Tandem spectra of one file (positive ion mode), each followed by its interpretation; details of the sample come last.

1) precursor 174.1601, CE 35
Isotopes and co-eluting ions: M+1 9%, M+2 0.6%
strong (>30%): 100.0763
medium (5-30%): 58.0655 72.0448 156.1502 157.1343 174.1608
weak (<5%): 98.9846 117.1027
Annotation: [M+H]+ of C8H19N3O; best candidate, uncertain: N-[3-(3-aminopropylamino)propyl]acetamide, CC(=O)NCCCNCCCN. Class: Carboxylic acids and derivatives. tR 0.7 min.
Fragment ions: m/z 58.0655 C3H8N+; m/z 72.0448 C3H6NO+; m/z 100.0763 C5H10NO+; m/z 156.1502 C8H18N3+; m/z 157.1343 C8H17N2O+; m/z 174.1608 C8H20N3O+ precursor
Structure candidates for C8H19N3O [M+H]+, most likely first: N-[3-(3-aminopropylamino)propyl]acetamide, CC(=O)NCCCNCCCN: 0.65; something else: 0.35

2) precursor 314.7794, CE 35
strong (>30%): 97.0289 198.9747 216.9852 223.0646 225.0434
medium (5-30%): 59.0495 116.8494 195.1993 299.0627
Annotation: Likely siloxane background ion. The spectrum may be mixed. tR 0.7 min.

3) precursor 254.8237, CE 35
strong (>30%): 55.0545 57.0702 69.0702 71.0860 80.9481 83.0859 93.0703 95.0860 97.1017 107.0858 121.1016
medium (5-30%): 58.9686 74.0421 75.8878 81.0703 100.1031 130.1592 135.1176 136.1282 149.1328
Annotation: Reads as salt cluster ion (Cl4Na5+). This scan alone may not settle the call. The spectrum may be mixed. tR 0.7 min.

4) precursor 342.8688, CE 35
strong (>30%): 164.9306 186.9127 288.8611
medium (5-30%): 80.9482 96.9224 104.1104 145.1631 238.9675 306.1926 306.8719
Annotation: Likely inorganic or metal-containing ion. The spectrum may be mixed. tR 0.7 min.

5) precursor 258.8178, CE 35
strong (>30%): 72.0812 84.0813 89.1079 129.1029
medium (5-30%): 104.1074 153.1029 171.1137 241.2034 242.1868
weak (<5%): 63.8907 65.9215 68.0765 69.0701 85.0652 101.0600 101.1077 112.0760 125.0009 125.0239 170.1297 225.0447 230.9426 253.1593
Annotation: Likely inorganic or metal-containing ion. This scan alone may not settle the call. The spectrum may be mixed. tR 0.7 min.

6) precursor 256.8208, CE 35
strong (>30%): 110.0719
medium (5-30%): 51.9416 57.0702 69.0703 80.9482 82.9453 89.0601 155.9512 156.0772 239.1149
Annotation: Likely inorganic or metal-containing ion. This scan alone may not settle the call. The spectrum may be mixed. tR 0.7 min.

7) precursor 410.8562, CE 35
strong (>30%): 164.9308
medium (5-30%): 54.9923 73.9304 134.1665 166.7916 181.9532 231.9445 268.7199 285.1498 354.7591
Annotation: Likely inorganic or metal-containing ion. tR 0.7 min.

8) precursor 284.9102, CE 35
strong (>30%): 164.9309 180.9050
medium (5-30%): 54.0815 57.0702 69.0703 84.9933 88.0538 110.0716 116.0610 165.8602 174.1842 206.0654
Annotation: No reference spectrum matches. Formula: undetermined. Fragments with one fitting formula: 69.0703 C5H9+, 57.0702 C4H9+. The spectrum may be mixed. tR 0.7 min.

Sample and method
Sample origin: Vibrio cholerae
MS platform: Thermo Fusion Orbitrap
Study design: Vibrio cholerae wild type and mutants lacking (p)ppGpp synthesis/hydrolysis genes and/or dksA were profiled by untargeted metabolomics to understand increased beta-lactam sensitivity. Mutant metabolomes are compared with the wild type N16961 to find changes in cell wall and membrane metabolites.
Sample: strain: N16961 background; genotype: wild type; material: bacterial cells; method: rp pos
Data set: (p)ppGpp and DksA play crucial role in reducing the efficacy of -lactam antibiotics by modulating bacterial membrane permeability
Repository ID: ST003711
